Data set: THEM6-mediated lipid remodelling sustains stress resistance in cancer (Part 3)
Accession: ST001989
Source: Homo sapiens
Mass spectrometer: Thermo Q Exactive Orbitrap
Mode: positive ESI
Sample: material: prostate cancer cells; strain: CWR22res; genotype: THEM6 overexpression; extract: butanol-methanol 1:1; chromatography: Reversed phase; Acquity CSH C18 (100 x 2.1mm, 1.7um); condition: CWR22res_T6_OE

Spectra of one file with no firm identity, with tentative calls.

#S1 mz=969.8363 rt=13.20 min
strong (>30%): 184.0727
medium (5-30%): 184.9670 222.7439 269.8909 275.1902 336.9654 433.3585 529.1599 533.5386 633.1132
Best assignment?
Fragments: 533.5386 C35H69N2O+, 184.0727 C5H15NO4P+. Tentatively the lipid PE O-52:3 (C57H110NO7P, [M+NH4]+). Estimated probability 0.59.

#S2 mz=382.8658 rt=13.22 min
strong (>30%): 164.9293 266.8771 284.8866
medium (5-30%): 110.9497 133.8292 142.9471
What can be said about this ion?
Likely inorganic or metal-containing ion. Estimated probability 0.80.

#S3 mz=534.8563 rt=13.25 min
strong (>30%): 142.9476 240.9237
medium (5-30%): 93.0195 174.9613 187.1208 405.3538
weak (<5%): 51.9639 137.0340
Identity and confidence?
Likely salt cluster ion: C4H4O12F6P2Na5+. Estimated probability 0.69.

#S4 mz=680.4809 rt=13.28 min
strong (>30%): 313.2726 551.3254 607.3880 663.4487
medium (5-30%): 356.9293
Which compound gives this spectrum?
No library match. Ranked ion formulas (unconfirmed): C42H67NO4P+ 0.34.

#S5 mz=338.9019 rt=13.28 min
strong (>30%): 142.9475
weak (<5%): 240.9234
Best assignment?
Likely salt cluster ion: C4H8O8PNa2K2+. Estimated probability 0.69.

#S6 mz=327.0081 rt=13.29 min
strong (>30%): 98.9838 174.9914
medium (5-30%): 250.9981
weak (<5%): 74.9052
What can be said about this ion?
Best ion formula, uncertain: C9H19Cl3O4P+. Estimated probability 0.80.
Possible structures for C9H18Cl3O4P [M+H]+ (probability): Tris(2-chloropropyl) phosphate, CC(Cl)COP(=O)(OCC(C)Cl)OCC(C)Cl, p=0.39 | Tris(1-chloro-2-propyl)phosphate, CC(CCl)OP(=O)(OC(C)CCl)OC(C)CCl, p=0.17 | bis(1-chloropropan-2-yl) 2-chloropropyl phosphate, CC(Cl)COP(=O)(OC(C)CCl)OC(C)CCl, p=0.06 | 1-chloropropan-2-yl bis(2-chloropropyl) phosphate, CC(Cl)COP(=O)(OCC(C)Cl)OC(C)CCl, p=0.04 | Tris(3-chloropropyl) phosphate, O=P(OCCCCl)(OCCCCl)OCCCCl, p=0.04 | something else, p=0.30

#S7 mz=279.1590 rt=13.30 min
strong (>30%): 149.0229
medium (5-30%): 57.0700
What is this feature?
Main product ions: 149.0229 C8H5O3+, 57.0700 C4H9+. Tentatively Dibutyl phthalate, CCCCOC(=O)c1ccccc1C(=O)OCCCC or a related isomer (C16H22O4, [M+H]+). Class: Benzene and substituted derivatives. Estimated probability 0.55.
Possible structures for C16H22O4 [M+H]+ (probability): Dibutyl phthalate, CCCCOC(=O)c1ccccc1C(=O)OCCCC, p=0.55 | Diisobutyl phthalate, CC(C)COC(=O)c1ccccc1C(=O)OCC(C)C, p=0.11 | something else, p=0.34

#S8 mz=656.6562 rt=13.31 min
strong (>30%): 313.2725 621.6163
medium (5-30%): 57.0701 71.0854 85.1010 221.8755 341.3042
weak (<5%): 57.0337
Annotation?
Assigned ions: 621.6163 C41H81O3+, 313.2725 C19H37O3+. Ion C41H86NO4+, likely [M+NH4]+ of C41H82O4; structure open. Class: Glycerolipids. Estimated probability 0.98.

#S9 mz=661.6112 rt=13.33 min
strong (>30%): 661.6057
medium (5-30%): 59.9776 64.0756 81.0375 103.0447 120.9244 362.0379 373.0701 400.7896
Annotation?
The ion is C41H82NaO4+. This ion alone may not settle the call.

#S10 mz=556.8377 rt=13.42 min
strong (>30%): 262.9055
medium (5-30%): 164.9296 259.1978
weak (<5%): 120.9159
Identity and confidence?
Likely inorganic or metal-containing ion. Estimated probability 0.65.

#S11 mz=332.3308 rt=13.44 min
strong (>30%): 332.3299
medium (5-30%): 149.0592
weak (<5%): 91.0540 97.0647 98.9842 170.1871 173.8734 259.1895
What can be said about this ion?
Best ion formula, uncertain: C23H42N+.

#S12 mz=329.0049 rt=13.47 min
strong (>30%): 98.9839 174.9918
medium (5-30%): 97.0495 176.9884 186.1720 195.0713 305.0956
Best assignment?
Best ion formula, uncertain: C9H19Cl3O4P+. The selected precursor is its M+2 isotope peak. Estimated probability 0.76.

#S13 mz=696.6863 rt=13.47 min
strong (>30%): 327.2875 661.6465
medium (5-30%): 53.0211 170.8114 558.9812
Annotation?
Fragments: 661.6465 C44H85O3+, 327.2875 C20H39O3+. Best ion formula, uncertain: C44H90NO4+.

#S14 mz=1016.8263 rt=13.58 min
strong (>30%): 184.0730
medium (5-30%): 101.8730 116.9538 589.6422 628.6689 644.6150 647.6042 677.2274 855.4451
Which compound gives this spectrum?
Fragment formulas: 644.6150 C39H82NO5+, 184.0730 C5H15NO4P+. Best ion formula, uncertain: C58H115NO10P+. Estimated probability 0.61.

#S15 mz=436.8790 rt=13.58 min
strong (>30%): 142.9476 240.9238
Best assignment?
Likely inorganic or metal-containing ion. Estimated probability 0.65.

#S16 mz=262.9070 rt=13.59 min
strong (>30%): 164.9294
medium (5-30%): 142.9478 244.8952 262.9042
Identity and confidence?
Likely inorganic or metal-containing ion. Estimated probability 0.80.

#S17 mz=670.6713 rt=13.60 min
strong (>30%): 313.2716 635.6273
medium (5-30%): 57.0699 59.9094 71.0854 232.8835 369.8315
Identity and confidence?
Fragment formulas: 313.2716 C19H37O3+, 71.0854 C5H11+, 57.0699 C4H9+. Ion C42H88NO4+, likely [M+NH4]+ of C42H84O4; structure open. Estimated probability 0.85.

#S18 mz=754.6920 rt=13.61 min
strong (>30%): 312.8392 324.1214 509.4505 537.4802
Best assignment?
Best ion formula, uncertain: C46H92NO6+. Some main peaks are unassigned, so the spectrum may be mixed.

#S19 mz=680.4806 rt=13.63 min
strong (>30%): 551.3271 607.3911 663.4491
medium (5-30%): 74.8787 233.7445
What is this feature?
[M+NH4]+ of C42H63O4P; best candidate, uncertain: Tris(2,4-di-tert-butylphenyl)phosphate, CC(C)(C)c1ccc(OP(=O)(Oc2ccc(C(C)(C)C)cc2C(C)(C)C)Oc2ccc(C(C)(C)C)cc2C(C)(C)C)c(C(C)(C)C)c1. Estimated probability 0.63.
Possible structures for C42H63O4P [M+NH4]+ (probability): Tris(2,4-di-tert-butylphenyl)phosphate, CC(C)(C)c1ccc(OP(=O)(Oc2ccc(C(C)(C)C)cc2C(C)(C)C)Oc2ccc(C(C)(C)C)cc2C(C)(C)C)c(C(C)(C)C)c1, p=0.63 | something else, p=0.37
